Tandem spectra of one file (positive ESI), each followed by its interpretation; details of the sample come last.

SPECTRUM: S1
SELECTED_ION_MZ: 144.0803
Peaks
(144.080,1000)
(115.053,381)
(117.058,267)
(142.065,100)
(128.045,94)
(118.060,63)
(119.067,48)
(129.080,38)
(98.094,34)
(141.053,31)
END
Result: Composition C10H10N+; not identified further. This scan alone may not settle the call. tR 1.2 min.

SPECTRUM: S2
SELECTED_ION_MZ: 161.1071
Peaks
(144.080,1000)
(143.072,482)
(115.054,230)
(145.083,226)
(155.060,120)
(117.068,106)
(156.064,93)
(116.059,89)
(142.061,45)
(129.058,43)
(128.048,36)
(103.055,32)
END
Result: [M+H]+ of C10H12N2, probably Tryptamine, NCCc1c[nH]c2ccccc12. (p = 0.82). tR 1.2 min.
Assigned peaks: 115.054: C9H7+ loss of CH6N2; 144.080: C10H10N+ loss of NH3
Structure candidates for C10H12N2 [M+H]+, most likely first: Tryptamine, NCCc1c[nH]c2ccccc12, p=82%; not listed, p=18%

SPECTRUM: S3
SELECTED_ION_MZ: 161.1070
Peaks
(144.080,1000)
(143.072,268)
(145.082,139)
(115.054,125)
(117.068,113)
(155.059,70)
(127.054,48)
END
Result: [M+H]+ of C10H12N2, probably Tryptamine, NCCc1c[nH]c2ccccc12. (p = 0.83). tR 1.3 min.
Assigned peaks: 115.054: C9H7+ loss of CH6N2; 144.080: C10H10N+ loss of NH3
Structure candidates for C10H12N2 [M+H]+, most likely first: Tryptamine, NCCc1c[nH]c2ccccc12, p=83%; not listed, p=17%

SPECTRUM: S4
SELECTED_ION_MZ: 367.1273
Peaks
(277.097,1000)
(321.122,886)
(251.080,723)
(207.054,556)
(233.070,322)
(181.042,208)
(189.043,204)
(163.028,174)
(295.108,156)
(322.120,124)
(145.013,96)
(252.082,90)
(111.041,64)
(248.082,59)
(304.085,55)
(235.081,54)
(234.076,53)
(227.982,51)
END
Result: Losses from the precursor: CH2O2 to 321.122. Formula candidates: C20H19N2O5+ (89% of fragment height). Top candidate: [M+H]+ of C20H18N2O5. Under C20H19N2O5+: main product ions: 321.122 C19H17N2O3+, 295.108 C17H15N2O3+, 277.097 C17H13N2O2+, 251.080 C15H11N2O2+, 233.070 C15H9N2O+, 207.054 C13H7N2O+, 145.013 C5H5O5+. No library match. tR 2.0 min.

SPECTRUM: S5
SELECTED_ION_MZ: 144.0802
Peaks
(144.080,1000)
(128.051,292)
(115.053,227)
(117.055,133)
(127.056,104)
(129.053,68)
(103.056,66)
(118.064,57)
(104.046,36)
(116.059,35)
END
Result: Composition C10H10N+; not identified further. This scan alone may not settle the call. tR 2.3 min.

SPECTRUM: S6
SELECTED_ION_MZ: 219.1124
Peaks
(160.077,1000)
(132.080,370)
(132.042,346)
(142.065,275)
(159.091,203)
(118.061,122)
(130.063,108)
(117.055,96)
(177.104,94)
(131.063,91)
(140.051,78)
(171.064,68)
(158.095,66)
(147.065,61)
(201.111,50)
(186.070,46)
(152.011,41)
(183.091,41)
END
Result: Best ion formula, uncertain: C12H15N2O2+. This scan alone may not settle the call. tR 2.4 min.

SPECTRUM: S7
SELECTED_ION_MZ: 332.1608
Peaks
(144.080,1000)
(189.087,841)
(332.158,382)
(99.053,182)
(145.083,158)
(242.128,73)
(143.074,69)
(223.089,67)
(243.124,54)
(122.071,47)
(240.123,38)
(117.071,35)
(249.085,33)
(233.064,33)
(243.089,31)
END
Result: Low-mass fragments fit 144.080 C10H10N+. Formula candidates: C17H22N3O4+ (67% of fragment height). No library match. tR 2.4 min.

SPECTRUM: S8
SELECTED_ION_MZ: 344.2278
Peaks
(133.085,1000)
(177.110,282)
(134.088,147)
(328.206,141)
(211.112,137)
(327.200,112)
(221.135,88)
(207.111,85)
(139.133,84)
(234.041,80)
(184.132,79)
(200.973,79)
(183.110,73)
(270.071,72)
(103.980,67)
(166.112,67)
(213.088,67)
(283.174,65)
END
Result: Tentatively heptaethylene glycol, OCCOCCOCCOCCOCCOCCOCCO (C14H30O8, [M+NH4]+). (p = 0.56). tR 2.5 min.
Assigned peaks: 133.085: C6H13O3+; 184.132: C10H18NO2+ loss of C4H16O6; 283.174: C12H27O7+ loss of C2H7NO; 327.200: C14H31O8+ loss of NH3
Structure candidates for C14H30O8 [M+NH4]+, most likely first: heptaethylene glycol, OCCOCCOCCOCCOCCOCCOCCO, p=56%; not listed, p=44%

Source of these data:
Species: Actinomycetes
Study: T ISH SEVEN STRAIN MODELLING
